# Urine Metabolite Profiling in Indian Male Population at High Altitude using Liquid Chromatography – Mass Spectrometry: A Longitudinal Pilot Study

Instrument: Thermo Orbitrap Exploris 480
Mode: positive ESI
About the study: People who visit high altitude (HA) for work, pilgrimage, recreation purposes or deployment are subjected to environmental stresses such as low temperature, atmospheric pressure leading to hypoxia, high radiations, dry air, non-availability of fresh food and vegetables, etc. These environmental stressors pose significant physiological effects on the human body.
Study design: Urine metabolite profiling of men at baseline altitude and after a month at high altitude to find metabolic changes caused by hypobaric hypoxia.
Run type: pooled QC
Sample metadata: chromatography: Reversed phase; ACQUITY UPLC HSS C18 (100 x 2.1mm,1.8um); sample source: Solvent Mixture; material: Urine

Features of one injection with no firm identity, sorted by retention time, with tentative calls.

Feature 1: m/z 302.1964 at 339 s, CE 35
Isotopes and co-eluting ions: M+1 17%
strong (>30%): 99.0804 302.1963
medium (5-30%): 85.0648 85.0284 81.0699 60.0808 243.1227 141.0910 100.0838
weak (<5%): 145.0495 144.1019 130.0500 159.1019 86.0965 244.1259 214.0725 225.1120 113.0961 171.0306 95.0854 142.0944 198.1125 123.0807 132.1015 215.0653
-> Likely formula C15H27NO5 ([M+H]+, ion C15H28NO5+). Confidence 0.86.
Peak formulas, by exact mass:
- 60.0808 = C3H10N+
- 81.0699 = C6H9+
- 85.0284 = C4H5O2+
- 85.0648 = C5H9O+
- 99.0804 = C6H11O+
- 130.0500 = C5H8NO3+ (C10H20O2 lost)
- 141.0910 = C8H13O2+ (C7H15NO3 lost)
- 144.1019 = C7H14NO2+ (C8H14O3 lost)
- 145.0495 = C6H9O4+ (C9H19NO lost)
- 243.1227 = C12H19O5+ (C3H9N lost)
- 302.1963 = C15H28NO5+ (precursor)

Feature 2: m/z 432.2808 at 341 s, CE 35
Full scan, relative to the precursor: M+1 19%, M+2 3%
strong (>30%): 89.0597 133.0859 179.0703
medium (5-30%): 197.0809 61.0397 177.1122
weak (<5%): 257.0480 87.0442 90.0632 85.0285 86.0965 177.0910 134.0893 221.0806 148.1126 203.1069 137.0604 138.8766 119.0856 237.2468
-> [M+NH4]+ of C18H38O10, probably Nonaethylene glycol, OCCOCCOCCOCCOCCOCCOCCOCCOCCO. Likely class: Organooxygen compounds. Confidence 0.74.
Peak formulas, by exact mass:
- 87.0442 = C4H7O2+
- 89.0597 = C4H9O2+ from *CCOCCO
- 133.0859 = C6H13O3+ from *CCOCCOCCO
- 177.1122 = C8H17O4+ from *CCOCCOCCOCCO
- 179.0703 = C10H11O3+
- 197.0809 = C10H13O4+
Ranked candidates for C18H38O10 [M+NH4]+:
- 0.74 Nonaethylene glycol, OCCOCCOCCOCCOCCOCCOCCOCCOCCO
- 0.26 other

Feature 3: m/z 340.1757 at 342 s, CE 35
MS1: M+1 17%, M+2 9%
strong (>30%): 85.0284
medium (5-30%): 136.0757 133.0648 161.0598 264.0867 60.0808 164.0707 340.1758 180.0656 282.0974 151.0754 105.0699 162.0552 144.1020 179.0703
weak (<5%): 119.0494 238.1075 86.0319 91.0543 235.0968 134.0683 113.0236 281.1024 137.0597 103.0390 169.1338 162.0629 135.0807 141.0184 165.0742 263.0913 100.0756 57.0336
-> A weak lead: CAR 10:4;O2, C17H25NO6, [M+H]+. Confidence 0.50.
Peak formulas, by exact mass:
- 60.0808 = C3H10N+
- 85.0284 = C4H5O2+
- 105.0699 = C8H9+
- 119.0494 = C8H7O+
- 133.0648 = C9H9O+
- 136.0757 = C8H10NO+
- 144.1020 = C7H14NO2+ (C10H12O4 lost)
- 151.0754 = C9H11O2+ (C8H15NO4 lost)
- 161.0598 = C10H9O2+ (C7H17NO4 lost)
- 162.0552 = C9H8NO2+ (C8H18O4 lost)
- 164.0707 = C9H10NO2+ (C8H16O4 lost)
- 179.0703 = C10H11O3+ (C7H15NO3 lost)
- 180.0656 = C9H10NO3+ (C8H16O3 lost)
- 282.0974 = C13H16NO6+ (C4H10 lost)
- 340.1758 = C17H26NO6+ (precursor)

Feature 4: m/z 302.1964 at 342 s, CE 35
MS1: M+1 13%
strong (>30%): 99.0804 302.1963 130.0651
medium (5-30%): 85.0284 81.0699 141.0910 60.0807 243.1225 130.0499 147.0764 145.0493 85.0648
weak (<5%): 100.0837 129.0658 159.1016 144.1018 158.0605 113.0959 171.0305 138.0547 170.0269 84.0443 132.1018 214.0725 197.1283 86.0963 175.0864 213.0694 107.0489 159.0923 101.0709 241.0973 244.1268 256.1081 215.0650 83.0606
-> Likely formula C15H27NO5 ([M+H]+, ion C15H28NO5+). Confidence 0.79.
Peak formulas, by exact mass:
- 60.0807 = C3H10N+
- 81.0699 = C6H9+
- 85.0284 = C4H5O2+
- 85.0648 = C5H9O+
- 99.0804 = C6H11O+
- 130.0499 = C5H8NO3+ (C10H20O2 lost)
- 130.0651 = C9H8N+ (C6H20O5 lost)
- 141.0910 = C8H13O2+ (C7H15NO3 lost)
- 145.0493 = C6H9O4+ (C9H19NO lost)
- 159.1016 = C8H15O3+ (C7H13NO2 lost)
- 243.1225 = C12H19O5+ (C3H9N lost)
- 302.1963 = C15H28NO5+ (precursor)

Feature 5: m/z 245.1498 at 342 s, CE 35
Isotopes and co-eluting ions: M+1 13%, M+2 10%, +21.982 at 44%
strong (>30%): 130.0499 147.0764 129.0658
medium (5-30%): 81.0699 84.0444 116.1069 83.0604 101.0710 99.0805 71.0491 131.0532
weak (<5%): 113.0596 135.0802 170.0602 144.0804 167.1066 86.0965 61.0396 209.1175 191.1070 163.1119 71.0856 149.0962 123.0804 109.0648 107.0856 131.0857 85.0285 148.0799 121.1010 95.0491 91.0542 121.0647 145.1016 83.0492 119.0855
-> Likely hexanoylglutamine, CCCCCC(=O)NC(CCC(N)=O)C(=O)O or a close isomer (C11H20N2O4, [M+H]+). Likely class: Carboxylic acids and derivatives. Confidence 0.85.
Peak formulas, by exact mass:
- 71.0491 = C4H7O+ (C7H14N2O3 lost)
- 81.0699 = C6H9+ (C5H12N2O4 lost)
- 83.0604 = C4H7N2+ (C7H14O4 lost)
- 84.0444 = C4H6NO+ (C7H15NO3 lost)
- 99.0805 = C6H11O+ (C5H10N2O3 lost)
- 101.0710 = C4H9N2O+ (C7H12O3 lost)
- 113.0596 = C6H9O2+ (C5H12N2O2 lost)
- 116.1069 = C6H14NO+ (C5H7NO3 lost)
- 129.0658 = C5H9N2O2+ (C6H12O2 lost)
- 130.0499 = C5H8NO3+ (C6H13NO lost)
- 135.0802 = C9H11O+ (C2H10N2O3 lost)
- 144.0804 = C10H10N+ (CH11NO4 lost)
- 147.0764 = C5H11N2O3+ (C6H10O lost)
Ranked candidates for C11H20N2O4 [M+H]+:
- 0.46 hexanoylglutamine, CCCCCC(=O)NC(CCC(N)=O)C(=O)O
- 0.29 isocaproylglutamine, CC(C)CCC(=O)NC(CCC(N)=O)C(=O)O
- 0.25 other

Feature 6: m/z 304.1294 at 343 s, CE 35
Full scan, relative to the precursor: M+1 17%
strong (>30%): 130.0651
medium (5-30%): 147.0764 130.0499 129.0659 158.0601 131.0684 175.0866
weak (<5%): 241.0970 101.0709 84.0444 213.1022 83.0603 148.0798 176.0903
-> [M+H]+ of C15H17N3O4, probably indol-3-ylacetylglutamine, NC(=O)CCC(NC(=O)Cc1c[nH]c2ccccc12)C(=O)O. Confidence 0.72.
Peak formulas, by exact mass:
- 129.0659 = C5H9N2O2+ (C10H9NO2 lost)
- 130.0499 = C5H8NO3+ from *C(CCC(N)=O)C(=O)O
- 130.0651 = C9H8N+ indolylmethyl (quinolinium)
- 147.0764 = C5H11N2O3+ from *NC(CCC(N)=O)C(=O)O
- 158.0601 = C10H8NO+ from *C(=O)Cc1c[nH]c2ccccc12
- 175.0866 = C10H11N2O+ from *NC(=O)Cc1c[nH]c2ccccc12
- 241.0970 = C14H13N2O2+ (CH5NO2 lost)
Ranked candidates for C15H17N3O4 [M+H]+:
- 0.72 indol-3-ylacetylglutamine, NC(=O)CCC(NC(=O)Cc1c[nH]c2ccccc12)C(=O)O
- 0.28 other

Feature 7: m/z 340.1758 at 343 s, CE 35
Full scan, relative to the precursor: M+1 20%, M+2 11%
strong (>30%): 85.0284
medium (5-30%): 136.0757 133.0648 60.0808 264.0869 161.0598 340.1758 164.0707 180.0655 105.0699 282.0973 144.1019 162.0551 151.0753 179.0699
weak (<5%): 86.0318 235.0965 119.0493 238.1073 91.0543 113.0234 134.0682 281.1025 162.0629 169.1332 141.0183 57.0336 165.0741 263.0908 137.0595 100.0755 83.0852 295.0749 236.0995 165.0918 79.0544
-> A weak lead: CAR 10:4;O2, C17H25NO6, [M+H]+. Confidence 0.52.
Peak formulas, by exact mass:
- 60.0808 = C3H10N+
- 85.0284 = C4H5O2+
- 105.0699 = C8H9+
- 133.0648 = C9H9O+
- 136.0757 = C8H10NO+
- 144.1019 = C7H14NO2+ (C10H12O4 lost)
- 151.0753 = C9H11O2+ (C8H15NO4 lost)
- 161.0598 = C10H9O2+ (C7H17NO4 lost)
- 162.0551 = C9H8NO2+ (C8H18O4 lost)
- 164.0707 = C9H10NO2+ (C8H16O4 lost)
- 179.0699 = C10H11O3+ (C7H15NO3 lost)
- 180.0655 = C9H10NO3+ (C8H16O3 lost)
- 282.0973 = C13H16NO6+ (C4H10 lost)
- 340.1758 = C17H26NO6+ (precursor)

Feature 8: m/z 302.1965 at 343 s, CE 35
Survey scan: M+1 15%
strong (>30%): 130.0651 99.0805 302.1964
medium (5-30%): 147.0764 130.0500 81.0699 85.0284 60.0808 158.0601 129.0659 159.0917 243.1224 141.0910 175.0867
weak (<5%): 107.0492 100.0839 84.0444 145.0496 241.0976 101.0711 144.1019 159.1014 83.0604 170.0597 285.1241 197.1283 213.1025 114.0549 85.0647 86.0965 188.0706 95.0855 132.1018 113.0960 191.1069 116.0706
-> Likely formula C15H27NO5 ([M+H]+, ion C15H28NO5+). Confidence 0.79.
Peak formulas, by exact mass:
- 60.0808 = C3H10N+
- 81.0699 = C6H9+
- 84.0444 = C4H6NO+
- 85.0284 = C4H5O2+
- 99.0805 = C6H11O+
- 107.0492 = C7H7O+ (C8H21NO4 lost)
- 130.0500 = C5H8NO3+ (C10H20O2 lost)
- 130.0651 = C9H8N+ (C6H20O5 lost)
- 141.0910 = C8H13O2+ (C7H15NO3 lost)
- 158.0601 = C10H8NO+ (C5H20O4 lost)
- 243.1224 = C12H19O5+ (C3H9N lost)
- 302.1964 = C15H28NO5+ (precursor)

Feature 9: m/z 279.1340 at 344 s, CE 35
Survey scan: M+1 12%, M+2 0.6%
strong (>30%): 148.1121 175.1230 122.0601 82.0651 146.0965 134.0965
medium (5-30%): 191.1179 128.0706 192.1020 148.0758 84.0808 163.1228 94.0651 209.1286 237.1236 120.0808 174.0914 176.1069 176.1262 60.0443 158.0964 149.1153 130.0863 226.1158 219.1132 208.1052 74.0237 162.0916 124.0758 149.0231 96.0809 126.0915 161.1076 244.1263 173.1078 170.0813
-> Best ion formula, uncertain: C14H19N2O4+. Confidence 0.52.
Peak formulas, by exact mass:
- 60.0443 = C2H6NO+
- 74.0237 = C2H4NO2+
- 82.0651 = C5H8N+ (C9H11NO4 lost)
- 84.0808 = C5H10N+ (C9H9NO4 lost)
- 94.0651 = C6H8N+ (C8H11NO4 lost)
- 96.0809 = C6H10N+ (C8H9NO4 lost)
- 120.0808 = C8H10N+ (C6H9NO4 lost)
- 122.0601 = C7H8NO+ (C7H11NO3 lost)
- 124.0758 = C7H10NO+ (C7H9NO3 lost)
- 126.0915 = C7H12NO+ (C7H7NO3 lost)
- 128.0706 = C6H10NO2+ (C8H9NO2 lost)
- 130.0863 = C6H12NO2+ (C8H7NO2 lost)
- 134.0965 = C9H12N+ (C5H7NO4 lost)
- 146.0965 = C10H12N+ (C4H7NO4 lost)
- 148.0758 = C9H10NO+ (C5H9NO3 lost)
- 148.1121 = C10H14N+ (C4H5NO4 lost)
- 149.0231 = C8H5O3+ (C6H14N2O lost)
- 158.0964 = C11H12N+ (C3H7NO4 lost)
- 161.1076 = C10H13N2+ (C4H6O4 lost)
- 162.0916 = C10H12NO+ (C4H7NO3 lost)
- 163.1228 = C10H15N2+ (C4H4O4 lost)
- 170.0813 = C8H12NO3+ (C6H7NO lost)
- 173.1078 = C11H13N2+ (C3H6O4 lost)
- 174.0914 = C11H12NO+ (C3H7NO3 lost)
- 175.1230 = C11H15N2+ (C3H4O4 lost)
- 176.1069 = C11H14NO+ (C3H5NO3 lost)
- 191.1179 = C11H15N2O+ (C3H4O3 lost)
- 192.1020 = C11H14NO2+ (C3H5NO2 lost)
- 209.1286 = C11H17N2O2+ (C3H2O2 lost)
- 219.1132 = C12H15N2O2+ (C2H4O2 lost)
- 237.1236 = C12H17N2O3+ (C2H2O lost)

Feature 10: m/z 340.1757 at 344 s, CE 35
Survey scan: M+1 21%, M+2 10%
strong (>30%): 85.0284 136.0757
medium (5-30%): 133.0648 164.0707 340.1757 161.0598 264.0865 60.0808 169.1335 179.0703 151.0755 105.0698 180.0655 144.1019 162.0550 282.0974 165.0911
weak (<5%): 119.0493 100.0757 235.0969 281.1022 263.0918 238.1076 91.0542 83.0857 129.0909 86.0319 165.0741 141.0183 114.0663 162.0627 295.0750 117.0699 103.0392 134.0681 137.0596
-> Likely formula C17H25NO6 ([M+H]+, ion C17H26NO6+). Likely class: Fatty Acyls. Confidence 0.96.
Peak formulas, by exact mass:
- 60.0808 = C3H10N+
- 85.0284 = C4H5O2+
- 100.0757 = C5H10NO+
- 105.0698 = C8H9+
- 119.0493 = C8H7O+
- 133.0648 = C9H9O+
- 136.0757 = C8H10NO+
- 144.1019 = C7H14NO2+ (C10H12O4 lost)
- 151.0755 = C9H11O2+ (C8H15NO4 lost)
- 161.0598 = C10H9O2+ (C7H17NO4 lost)
- 162.0550 = C9H8NO2+ (C8H18O4 lost)
- 164.0707 = C9H10NO2+ (C8H16O4 lost)
- 165.0911 = C10H13O2+ (C7H13NO4 lost)
- 179.0703 = C10H11O3+ (C7H15NO3 lost)
- 180.0655 = C9H10NO3+ (C8H16O3 lost)
- 235.0969 = C13H15O4+ (C4H11NO2 lost)
- 281.1022 = C14H17O6+ (C3H9N lost)
- 282.0974 = C13H16NO6+ (C4H10 lost)
- 340.1757 = C17H26NO6+ (precursor)

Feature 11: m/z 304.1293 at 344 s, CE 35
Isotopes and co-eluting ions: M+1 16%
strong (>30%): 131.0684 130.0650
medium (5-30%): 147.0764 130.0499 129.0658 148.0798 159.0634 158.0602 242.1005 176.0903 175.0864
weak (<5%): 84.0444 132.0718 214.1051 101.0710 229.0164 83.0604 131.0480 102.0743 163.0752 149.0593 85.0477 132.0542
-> [M+H]+ of C15H17N3O4, probably indol-3-ylacetylglutamine, NC(=O)CCC(NC(=O)Cc1c[nH]c2ccccc12)C(=O)O. Confidence 0.73.
Peak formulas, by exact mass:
- 84.0444 = C4H6NO+
- 129.0658 = C5H9N2O2+ (C10H9NO2 lost)
- 130.0499 = C5H8NO3+ from *C(CCC(N)=O)C(=O)O
- 130.0650 = C9H8N+ indolylmethyl (quinolinium)
- 147.0764 = C5H11N2O3+ from *NC(CCC(N)=O)C(=O)O
- 158.0602 = C10H8NO+ from *C(=O)Cc1c[nH]c2ccccc12
- 175.0864 = C10H11N2O+ from *NC(=O)Cc1c[nH]c2ccccc12
Ranked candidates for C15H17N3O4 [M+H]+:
- 0.73 indol-3-ylacetylglutamine, NC(=O)CCC(NC(=O)Cc1c[nH]c2ccccc12)C(=O)O
- 0.27 other

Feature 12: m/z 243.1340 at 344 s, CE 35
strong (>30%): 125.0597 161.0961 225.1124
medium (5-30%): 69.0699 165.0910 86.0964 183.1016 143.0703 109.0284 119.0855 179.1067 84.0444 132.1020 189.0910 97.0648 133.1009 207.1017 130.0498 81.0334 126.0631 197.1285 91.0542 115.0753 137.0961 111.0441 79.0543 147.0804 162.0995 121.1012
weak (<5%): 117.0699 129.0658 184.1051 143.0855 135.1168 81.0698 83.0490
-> Likely formula C11H18N2O4 ([M+H]+, ion C11H19N2O4+). Confidence 0.88. The spectrum may be mixed.
Peak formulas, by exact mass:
- 69.0699 = C5H9+ (C6H10N2O4 lost)
- 79.0543 = C6H7+ (C5H12N2O4 lost)
- 81.0334 = C5H5O+ (C6H14N2O3 lost)
- 84.0444 = C4H6NO+ (C7H13NO3 lost)
- 86.0964 = C5H12N+ (C6H7NO4 lost)
- 91.0542 = C7H7+ (C4H12N2O4 lost)
- 97.0648 = C6H9O+ (C5H10N2O3 lost)
- 109.0284 = C6H5O2+ (C5H14N2O2 lost)
- 111.0441 = C6H7O2+ (C5H12N2O2 lost)
- 115.0753 = C6H11O2+ (C5H8N2O2 lost)
- 117.0699 = C9H9+ (C2H10N2O4 lost)
- 119.0855 = C9H11+ (C2H8N2O4 lost)
- 121.1012 = C9H13+ (C2H6N2O4 lost)
- 125.0597 = C7H9O2+ (C4H10N2O2 lost)
- 129.0658 = C5H9N2O2+ (C6H10O2 lost)
- 130.0498 = C5H8NO3+ (C6H11NO lost)
- 132.1020 = C6H14NO2+ (C5H5NO2 lost)
- 133.1009 = C10H13+ (CH6N2O4 lost)
- 137.0961 = C9H13O+ (C2H6N2O3 lost)
- 143.0703 = C7H11O3+ (C4H8N2O lost)
- 147.0804 = C10H11O+ (CH8N2O3 lost)
- 165.0910 = C10H13O2+ (CH6N2O2 lost)
- 183.1016 = C10H15O3+ (CH4N2O lost)
- 197.1285 = C10H17N2O2+ (CH2O2 lost)

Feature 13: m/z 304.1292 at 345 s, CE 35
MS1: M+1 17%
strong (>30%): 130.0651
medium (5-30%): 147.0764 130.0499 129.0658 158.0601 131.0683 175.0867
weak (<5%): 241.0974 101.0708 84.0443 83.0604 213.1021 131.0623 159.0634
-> [M+H]+ of C15H17N3O4, probably indol-3-ylacetylglutamine, NC(=O)CCC(NC(=O)Cc1c[nH]c2ccccc12)C(=O)O. Confidence 0.72.
Peak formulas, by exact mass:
- 129.0658 = C5H9N2O2+ (C10H9NO2 lost)
- 130.0499 = C5H8NO3+ from *C(CCC(N)=O)C(=O)O
- 130.0651 = C9H8N+ indolylmethyl (quinolinium)
- 147.0764 = C5H11N2O3+ from *NC(CCC(N)=O)C(=O)O
- 158.0601 = C10H8NO+ from *C(=O)Cc1c[nH]c2ccccc12
- 175.0867 = C10H11N2O+ from *NC(=O)Cc1c[nH]c2ccccc12
- 241.0974 = C14H13N2O2+ (CH5NO2 lost)
Ranked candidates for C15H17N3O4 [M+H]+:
- 0.72 indol-3-ylacetylglutamine, NC(=O)CCC(NC(=O)Cc1c[nH]c2ccccc12)C(=O)O
- 0.28 other

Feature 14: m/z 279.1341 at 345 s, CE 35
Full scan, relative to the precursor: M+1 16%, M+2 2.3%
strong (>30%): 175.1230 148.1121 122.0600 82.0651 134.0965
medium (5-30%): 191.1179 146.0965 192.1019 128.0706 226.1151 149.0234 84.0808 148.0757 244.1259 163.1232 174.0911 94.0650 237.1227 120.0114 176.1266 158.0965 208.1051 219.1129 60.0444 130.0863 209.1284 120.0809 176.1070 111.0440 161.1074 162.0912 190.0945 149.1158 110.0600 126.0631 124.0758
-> Best ion formula, uncertain: C14H19N2O4+. Confidence 0.52.
Peak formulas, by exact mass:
- 60.0444 = C2H6NO+
- 82.0651 = C5H8N+ (C9H11NO4 lost)
- 84.0808 = C5H10N+ (C9H9NO4 lost)
- 94.0650 = C6H8N+ (C8H11NO4 lost)
- 110.0600 = C6H8NO+ (C8H11NO3 lost)
- 111.0440 = C6H7O2+ (C8H12N2O2 lost)
- 120.0809 = C8H10N+ (C6H9NO4 lost)
- 122.0600 = C7H8NO+ (C7H11NO3 lost)
- 124.0758 = C7H10NO+ (C7H9NO3 lost)
- 128.0706 = C6H10NO2+ (C8H9NO2 lost)
- 130.0863 = C6H12NO2+ (C8H7NO2 lost)
- 134.0965 = C9H12N+ (C5H7NO4 lost)
- 146.0965 = C10H12N+ (C4H7NO4 lost)
- 148.0757 = C9H10NO+ (C5H9NO3 lost)
- 148.1121 = C10H14N+ (C4H5NO4 lost)
- 149.0234 = C8H5O3+ (C6H14N2O lost)
- 158.0965 = C11H12N+ (C3H7NO4 lost)
- 161.1074 = C10H13N2+ (C4H6O4 lost)
- 162.0912 = C10H12NO+ (C4H7NO3 lost)
- 163.1232 = C10H15N2+ (C4H4O4 lost)
- 174.0911 = C11H12NO+ (C3H7NO3 lost)
- 175.1230 = C11H15N2+ (C3H4O4 lost)
- 176.1070 = C11H14NO+ (C3H5NO3 lost)
- 191.1179 = C11H15N2O+ (C3H4O3 lost)
- 192.1019 = C11H14NO2+ (C3H5NO2 lost)
- 209.1284 = C11H17N2O2+ (C3H2O2 lost)
- 219.1129 = C12H15N2O2+ (C2H4O2 lost)
- 237.1227 = C12H17N2O3+ (C2H2O lost)

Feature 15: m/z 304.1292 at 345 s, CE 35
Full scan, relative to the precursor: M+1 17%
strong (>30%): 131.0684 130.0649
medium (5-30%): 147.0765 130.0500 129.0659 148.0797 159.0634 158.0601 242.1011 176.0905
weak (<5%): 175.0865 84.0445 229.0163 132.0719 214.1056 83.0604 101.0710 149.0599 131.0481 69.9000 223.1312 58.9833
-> [M+H]+ of C15H17N3O4, probably indol-3-ylacetylglutamine, NC(=O)CCC(NC(=O)Cc1c[nH]c2ccccc12)C(=O)O. Confidence 0.73.
Peak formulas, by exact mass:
- 84.0445 = C4H6NO+
- 129.0659 = C5H9N2O2+ (C10H9NO2 lost)
- 130.0500 = C5H8NO3+ from *C(CCC(N)=O)C(=O)O
- 130.0649 = C9H8N+ indolylmethyl (quinolinium)
- 147.0765 = C5H11N2O3+ from *NC(CCC(N)=O)C(=O)O
- 158.0601 = C10H8NO+ from *C(=O)Cc1c[nH]c2ccccc12
- 175.0865 = C10H11N2O+ from *NC(=O)Cc1c[nH]c2ccccc12
Ranked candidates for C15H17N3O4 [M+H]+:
- 0.73 indol-3-ylacetylglutamine, NC(=O)CCC(NC(=O)Cc1c[nH]c2ccccc12)C(=O)O
- 0.27 other

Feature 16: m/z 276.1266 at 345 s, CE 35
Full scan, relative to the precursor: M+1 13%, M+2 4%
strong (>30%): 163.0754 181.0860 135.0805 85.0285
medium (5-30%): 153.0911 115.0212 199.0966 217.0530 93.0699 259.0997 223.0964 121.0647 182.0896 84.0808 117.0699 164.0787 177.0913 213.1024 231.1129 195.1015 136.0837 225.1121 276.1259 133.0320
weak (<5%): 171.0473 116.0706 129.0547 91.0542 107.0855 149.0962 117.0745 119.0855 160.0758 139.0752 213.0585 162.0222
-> Composition C12H22NO4S+; not identified further. This scan alone may not settle the call. Confidence 0.97.
Peak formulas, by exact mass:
- 85.0285 = C4H5O2+ (C8H17NO2S lost)
- 91.0542 = C7H7+ (C5H15NO4S lost)
- 93.0699 = C7H9+ (C5H13NO4S lost)
- 115.0212 = C5H7OS+ (C7H15NO3 lost)
- 117.0699 = C9H9+ (C3H13NO4S lost)
- 121.0647 = C8H9O+ (C4H13NO3S lost)
- 129.0547 = C6H9O3+ (C6H13NOS lost)
- 133.0320 = C5H9O2S+ (C7H13NO2 lost)
- 135.0805 = C9H11O+ (C3H11NO3S lost)
- 153.0911 = C9H13O2+ (C3H9NO2S lost)
- 163.0754 = C10H11O2+ (C2H11NO2S lost)
- 171.0473 = C8H11O2S+ (C4H11NO2 lost)
- 177.0913 = C11H13O2+ (CH9NO2S lost)
- 181.0860 = C10H13O3+ (C2H9NOS lost)
- 195.1015 = C11H15O3+ (CH7NOS lost)
- 199.0966 = C10H15O4+ (C2H7NS lost)
- 217.0530 = C9H13O4S+ (C3H9N lost)
- 225.1121 = C12H17O4+ (H5NS lost)
- 259.0997 = C12H19O4S+ (NH3 lost)
- 276.1259 = C12H22NO4S+ (precursor)
